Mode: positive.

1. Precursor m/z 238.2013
weak, <10%:
238.2016 [precursor], 180.1022, 175.1334, 135.1014, 101.0602
strong, >40%:
87.0442 [C4H7O2+], 88.0475, 117.0911 [C6H13O2+], 193.1436 [C9H21O4+]
Annotation: Best ion formula, uncertain: C11H28NO4+. This spectrum alone may not be enough to confirm it. Retention time: 190 s.

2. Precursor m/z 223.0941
weak, <10%:
182.1154, 117.0911 [C6H13O2+], 147.1016 [C7H15O3+], 164.0786, 194.9911, 87.0439 [C4H7O2+], 165.1117, 163.0753
medium, 10-40%:
176.9808, 103.0754 [C5H11O2+], 199.9968, 107.0705 [C4H11O3+]
strong, >40%:
223.0942 [precursor], 89.0598 [C4H9O2+]
Annotation: Ion C10H16NaO4+, likely [M+Na]+ of C10H16O4; structure open. A better scan would help confirm this. Retention time: 189 s.

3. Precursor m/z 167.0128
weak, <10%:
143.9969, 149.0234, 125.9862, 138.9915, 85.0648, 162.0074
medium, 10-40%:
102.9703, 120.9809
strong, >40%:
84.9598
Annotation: Reads as inorganic or metal-containing ion. Retention time: 193 s.

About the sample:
MS platform: Q Exactive
Sample: run type: blank
Title: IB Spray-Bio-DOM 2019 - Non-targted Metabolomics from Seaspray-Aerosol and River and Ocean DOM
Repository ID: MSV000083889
